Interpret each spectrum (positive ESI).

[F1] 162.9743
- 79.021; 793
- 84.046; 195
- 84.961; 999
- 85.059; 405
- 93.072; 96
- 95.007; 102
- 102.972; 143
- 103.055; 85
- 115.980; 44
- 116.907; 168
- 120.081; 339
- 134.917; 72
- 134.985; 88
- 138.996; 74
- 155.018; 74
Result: No annotation. It comes off at 1.1 min.

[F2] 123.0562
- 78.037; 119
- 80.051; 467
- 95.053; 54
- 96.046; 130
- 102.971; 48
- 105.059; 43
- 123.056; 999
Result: Likely Nicotinamide, NC(=O)c1cccnc1 (C6H6N2O, [M+H]+). Likely class: Pyridines and derivatives. A better scan would help confirm this. It comes off at 0.5 min.
Possible structures for C6H6N2O [M+H]+ (probability): Nicotinamide, NC(=O)c1cccnc1 0.85; not listed 0.15
Fragment ions: m/z 80.051 C5H6N+ loss of HNCO; m/z 96.046 C5H6NO+ loss of HCN; m/z 123.056 C6H7N2O+ (precursor)

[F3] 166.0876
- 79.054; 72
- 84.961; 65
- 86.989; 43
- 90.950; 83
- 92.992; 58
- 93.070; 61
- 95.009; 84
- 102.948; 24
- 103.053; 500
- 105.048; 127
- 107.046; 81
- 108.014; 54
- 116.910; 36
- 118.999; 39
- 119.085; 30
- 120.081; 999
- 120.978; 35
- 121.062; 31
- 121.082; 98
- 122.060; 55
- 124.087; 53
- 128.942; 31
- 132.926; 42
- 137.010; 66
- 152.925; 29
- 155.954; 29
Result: Ion C9H12NO2+, likely [M+H]+ of C9H11NO2; structure open. A better scan would help confirm this. It comes off at 1.4 min.
Possible structures for C9H11NO2 [M+H]+ (probability): Phenylalanine, NC(Cc1ccccc1)C(=O)O 0.20; not listed 0.80
Fragment ions: m/z 79.054 C6H7+ loss of C3H5NO2; m/z 93.070 C7H9+ loss of C2H3NO2; m/z 103.053 C8H7+ loss of CH5NO2; m/z 120.081 C8H10N+ loss of CH2O2; m/z 122.060 C7H8NO+ loss of C2H4O

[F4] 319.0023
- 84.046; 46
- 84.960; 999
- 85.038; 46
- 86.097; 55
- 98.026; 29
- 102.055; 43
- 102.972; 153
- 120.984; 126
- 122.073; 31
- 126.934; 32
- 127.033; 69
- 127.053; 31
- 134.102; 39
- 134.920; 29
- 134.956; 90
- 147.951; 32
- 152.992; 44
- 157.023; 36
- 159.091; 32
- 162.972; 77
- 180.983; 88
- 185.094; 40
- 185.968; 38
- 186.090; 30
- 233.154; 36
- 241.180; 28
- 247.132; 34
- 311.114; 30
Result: Reads as inorganic or metal-containing ion. A better scan would help confirm this. It comes off at 1.1 min.

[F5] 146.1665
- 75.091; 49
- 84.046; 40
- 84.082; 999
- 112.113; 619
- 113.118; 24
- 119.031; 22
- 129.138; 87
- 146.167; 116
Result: Composition C7H20N3+; not identified further. Some main peaks are unassigned, so the spectrum may be mixed. It comes off at 0.3 min.

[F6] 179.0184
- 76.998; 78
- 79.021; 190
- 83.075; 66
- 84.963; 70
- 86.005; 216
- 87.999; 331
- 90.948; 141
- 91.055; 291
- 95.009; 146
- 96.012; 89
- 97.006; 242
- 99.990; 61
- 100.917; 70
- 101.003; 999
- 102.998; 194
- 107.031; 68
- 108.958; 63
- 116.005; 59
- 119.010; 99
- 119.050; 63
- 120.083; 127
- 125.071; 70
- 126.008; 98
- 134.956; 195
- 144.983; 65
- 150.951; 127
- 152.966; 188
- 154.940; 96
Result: Formula candidates: C4H2F3N4O+ 0.12. It comes off at 1.5 min.

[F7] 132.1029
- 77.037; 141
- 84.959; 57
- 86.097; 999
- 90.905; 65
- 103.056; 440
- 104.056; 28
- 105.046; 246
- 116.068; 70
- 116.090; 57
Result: Ion C6H14NO2+, likely [M+H]+ of C6H13NO2; structure open. A better scan would help confirm this. It comes off at 0.9 min.
Possible structures for C6H13NO2 [M+H]+ (probability): Leucine, CC(C)CC(N)C(=O)O 0.28; Isoleucine, CCC(C)C(N)C(=O)O 0.03; not listed 0.69
Fragment ions: m/z 86.097 C5H12N+ loss of CH2O2

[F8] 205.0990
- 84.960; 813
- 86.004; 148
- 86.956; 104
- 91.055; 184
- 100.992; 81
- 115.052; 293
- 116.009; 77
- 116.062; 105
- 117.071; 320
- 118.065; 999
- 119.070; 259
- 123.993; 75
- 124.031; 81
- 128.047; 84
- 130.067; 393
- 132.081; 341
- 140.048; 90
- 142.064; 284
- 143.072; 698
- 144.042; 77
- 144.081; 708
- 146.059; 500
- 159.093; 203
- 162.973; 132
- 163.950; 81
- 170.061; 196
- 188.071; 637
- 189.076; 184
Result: Tentatively Tryptophan, NC(Cc1c[nH]c2ccccc12)C(=O)O (C11H12N2O2, [M+H]+). Likely class: Indoles and derivatives. It comes off at 1.3 min.
Possible structures for C11H12N2O2 [M+H]+ (probability): Tryptophan, NC(Cc1c[nH]c2ccccc12)C(=O)O 0.68; not listed 0.32
Fragment ions: m/z 91.055 C7H7+; m/z 115.052 C4H7N2O2+ loss of C7H6; m/z 117.071 C9H9+ loss of C2H4N2O2; m/z 118.065 C8H8N+ loss of C3H5NO2; m/z 130.067 C9H8N+ loss of C2H5NO2; m/z 132.081 C9H10N+ loss of C2H3NO2; m/z 140.048 C10H6N+ loss of CH7NO2; m/z 142.064 C10H8N+ loss of CH5NO2; m/z 144.081 C10H10N+ loss of CH3NO2; m/z 146.059 C9H8NO+ loss of C2H5NO; m/z 159.093 C10H11N2+ loss of CH2O2; m/z 170.061 C11H8NO+ loss of H2O + NH3; m/z 188.071 C11H10NO2+ loss of NH3

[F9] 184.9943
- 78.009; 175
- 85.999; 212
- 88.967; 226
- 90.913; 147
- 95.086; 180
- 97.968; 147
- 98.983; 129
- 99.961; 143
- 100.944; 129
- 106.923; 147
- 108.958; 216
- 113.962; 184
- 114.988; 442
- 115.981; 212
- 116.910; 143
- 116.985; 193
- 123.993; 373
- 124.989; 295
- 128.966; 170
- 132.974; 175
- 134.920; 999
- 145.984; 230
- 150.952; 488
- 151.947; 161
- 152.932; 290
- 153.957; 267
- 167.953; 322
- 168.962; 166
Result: Reads as inorganic or metal-containing ion. A better scan would help confirm this. It comes off at 1.4 min.

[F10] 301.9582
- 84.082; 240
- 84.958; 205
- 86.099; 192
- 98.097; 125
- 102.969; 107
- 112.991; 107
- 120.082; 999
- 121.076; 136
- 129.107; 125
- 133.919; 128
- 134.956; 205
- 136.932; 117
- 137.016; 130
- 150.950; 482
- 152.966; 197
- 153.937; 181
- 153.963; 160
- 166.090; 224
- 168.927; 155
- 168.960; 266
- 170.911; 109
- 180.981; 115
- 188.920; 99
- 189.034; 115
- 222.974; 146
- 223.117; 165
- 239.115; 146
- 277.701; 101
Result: By mass alone: 98.097 C6H12N+, 84.082 C5H10N+. Often a marker: 84.082 (lysine or pipecolate immonium); isomers are possible. It comes off at 1.7 min.

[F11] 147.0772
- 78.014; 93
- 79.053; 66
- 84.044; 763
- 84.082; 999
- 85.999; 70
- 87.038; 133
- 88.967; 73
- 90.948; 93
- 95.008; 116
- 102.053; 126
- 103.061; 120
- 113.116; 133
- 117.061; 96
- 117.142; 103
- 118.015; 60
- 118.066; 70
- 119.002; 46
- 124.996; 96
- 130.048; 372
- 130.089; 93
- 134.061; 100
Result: Composition C5H11N2O3+; not identified further. A better scan would help confirm this. It comes off at 0.9 min.

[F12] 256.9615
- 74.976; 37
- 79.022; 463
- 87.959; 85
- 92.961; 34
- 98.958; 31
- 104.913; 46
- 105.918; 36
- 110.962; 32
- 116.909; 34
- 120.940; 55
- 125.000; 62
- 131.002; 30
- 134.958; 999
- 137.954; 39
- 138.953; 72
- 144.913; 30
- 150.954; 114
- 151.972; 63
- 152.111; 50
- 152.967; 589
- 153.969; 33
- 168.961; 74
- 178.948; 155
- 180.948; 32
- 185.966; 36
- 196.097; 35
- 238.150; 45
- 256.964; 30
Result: Reads as inorganic or metal-containing ion. It comes off at 1.5 min.

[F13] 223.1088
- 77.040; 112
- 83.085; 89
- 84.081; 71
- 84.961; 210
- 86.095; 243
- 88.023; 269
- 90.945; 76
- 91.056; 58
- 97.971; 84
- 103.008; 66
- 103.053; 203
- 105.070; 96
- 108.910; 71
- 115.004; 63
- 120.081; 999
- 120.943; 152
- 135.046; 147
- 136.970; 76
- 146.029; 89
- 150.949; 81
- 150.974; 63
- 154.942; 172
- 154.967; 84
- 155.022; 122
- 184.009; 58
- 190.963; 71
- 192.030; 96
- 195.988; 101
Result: Formula candidates: C11H15N2O3+ 0.16. By mass alone: 86.095 C5H12N+, 84.081 C5H10N+, 83.085 C6H11+. Often a marker: 86.095 (leucine or isoleucine immonium); isomers are possible. It comes off at 1.1 min.

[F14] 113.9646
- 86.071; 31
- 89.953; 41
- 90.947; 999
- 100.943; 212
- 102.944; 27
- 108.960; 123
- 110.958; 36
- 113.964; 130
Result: Likely iron adduct ion: FeC2H4NO+. A better scan would help confirm this. It comes off at 0.2 min.

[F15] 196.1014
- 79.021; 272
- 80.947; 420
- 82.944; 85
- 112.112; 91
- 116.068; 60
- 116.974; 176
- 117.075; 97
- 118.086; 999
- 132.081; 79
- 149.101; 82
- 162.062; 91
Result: Tentative composition C7H18NO3S+. A better scan would help confirm this. It comes off at 0.5 min.
Fragment ions: m/z 79.021 C2H7OS+; m/z 112.112 C7H14N+ loss of H4O3S; m/z 117.075 C6H13S+ loss of CH5NO3; m/z 118.086 C5H12NO2+ loss of C2H6OS

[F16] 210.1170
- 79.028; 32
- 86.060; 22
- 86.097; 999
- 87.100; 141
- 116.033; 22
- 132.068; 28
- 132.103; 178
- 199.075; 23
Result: Formula candidates: C8H20NO3S+ 0.31. By mass alone: 86.097 C5H12N+. Often a marker: 86.097 (leucine or isoleucine immonium); isomers are possible. It comes off at 0.4 min.

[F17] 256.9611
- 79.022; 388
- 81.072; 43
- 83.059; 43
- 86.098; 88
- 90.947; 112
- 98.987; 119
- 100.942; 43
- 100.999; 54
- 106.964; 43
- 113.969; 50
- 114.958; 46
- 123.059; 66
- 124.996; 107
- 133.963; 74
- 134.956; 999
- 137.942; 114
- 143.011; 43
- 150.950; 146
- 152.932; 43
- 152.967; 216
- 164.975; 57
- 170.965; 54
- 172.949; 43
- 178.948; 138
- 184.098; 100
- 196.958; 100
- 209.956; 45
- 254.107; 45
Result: Reads as inorganic or metal-containing ion. A better scan would help confirm this. It comes off at 1.0 min.

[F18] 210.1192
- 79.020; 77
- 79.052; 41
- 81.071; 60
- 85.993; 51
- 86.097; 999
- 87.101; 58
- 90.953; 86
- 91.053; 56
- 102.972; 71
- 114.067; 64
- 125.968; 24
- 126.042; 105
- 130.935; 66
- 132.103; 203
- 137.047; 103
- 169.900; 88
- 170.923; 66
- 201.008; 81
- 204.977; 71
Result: By mass alone: 86.097 C5H12N+. Often a marker: 86.097 (leucine or isoleucine immonium); isomers are possible. It comes off at 1.1 min.

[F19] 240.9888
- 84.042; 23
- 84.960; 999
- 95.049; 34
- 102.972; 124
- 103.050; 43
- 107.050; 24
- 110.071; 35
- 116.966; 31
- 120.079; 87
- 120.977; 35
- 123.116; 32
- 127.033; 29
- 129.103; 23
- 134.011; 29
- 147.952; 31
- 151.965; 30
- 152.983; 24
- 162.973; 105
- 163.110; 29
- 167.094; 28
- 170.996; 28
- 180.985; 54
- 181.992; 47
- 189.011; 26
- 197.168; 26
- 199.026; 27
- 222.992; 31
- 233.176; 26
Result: Reads as inorganic or metal-containing ion. It comes off at 1.6 min.

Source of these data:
Sample origin: Mus musculus
Mass spectrometer: maXis
Material: footpad tissue
Study: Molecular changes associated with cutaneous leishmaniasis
Tags: Leishmania major, cutaneous leishmaniasis, footpads, cell culture, parasite
